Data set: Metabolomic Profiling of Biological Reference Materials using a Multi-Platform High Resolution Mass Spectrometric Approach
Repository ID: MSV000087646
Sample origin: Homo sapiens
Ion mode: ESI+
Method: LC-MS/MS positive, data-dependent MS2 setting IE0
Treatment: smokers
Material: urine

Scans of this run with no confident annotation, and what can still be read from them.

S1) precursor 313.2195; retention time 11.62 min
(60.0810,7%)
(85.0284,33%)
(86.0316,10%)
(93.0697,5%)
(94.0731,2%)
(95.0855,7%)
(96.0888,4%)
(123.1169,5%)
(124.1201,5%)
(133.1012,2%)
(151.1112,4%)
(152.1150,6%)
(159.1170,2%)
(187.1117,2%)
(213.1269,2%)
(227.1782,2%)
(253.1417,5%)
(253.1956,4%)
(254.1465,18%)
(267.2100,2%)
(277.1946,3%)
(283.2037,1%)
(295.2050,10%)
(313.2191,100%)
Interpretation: Precursor loses C3H9N to 254.1465. By mass alone: 151.1112 C10H15O+, 123.1169 C9H15+, 95.0855 C7H11+, 93.0697 C7H9+, 85.0284 C4H5O2+, 60.0810 C3H10N+. Often a marker: 85.0284 (the acylcarnitine marker); isomers are possible. No confident formula. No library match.

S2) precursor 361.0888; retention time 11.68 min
(68.9238,4%)
(85.0286,9%) <C4H5O2+>
(86.0320,4%)
(92.0800,4%)
(138.0352,4%)
(181.0105,25%) <C6H6NaO5+ loss of C10H12O3>
(185.0571,27%) <C10H10NaO2+ loss of C6H8O6>
(199.0212,100%) <C6H8NaO6+ loss of C10H10O2>
(208.0941,6%)
(284.1938,7%)
(343.1914,5%)
(361.0877,10%) <precursor>
Interpretation: Likely formula C16H18O8 ([M+Na]+, ion C16H18NaO8+). Likely class: Organooxygen compounds. Estimated probability 0.85.

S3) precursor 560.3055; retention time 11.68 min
(57.0576,6%)
(85.0284,10%) <C4H5O2+>
(141.0184,14%) <C6H5O4+>
(253.1937,31%)
(255.2106,8%) <C19H27+>
(267.2113,8%) <C20H27+>
(271.2051,20%) <C19H27O+>
(276.6924,7%)
(277.1961,15%)
(283.2060,18%) <C20H27O+>
(295.2061,62%) <C21H27O+>
(301.2161,48%) <C20H29O2+>
(313.2155,100%)
(319.2261,16%) <C20H31O3+>
(322.1209,6%)
(331.2266,99%) <C21H31O3+>
(349.2355,13%)
(366.2633,8%) <C21H36NO4+ loss of C6H10O7>
(384.2744,70%) <C21H38NO5+ loss of C6H8O6>
(560.3100,40%) <precursor>
Interpretation: The ion is C27H46NO11+. Likely class: Steroids and steroid derivatives. Estimated probability 0.94.
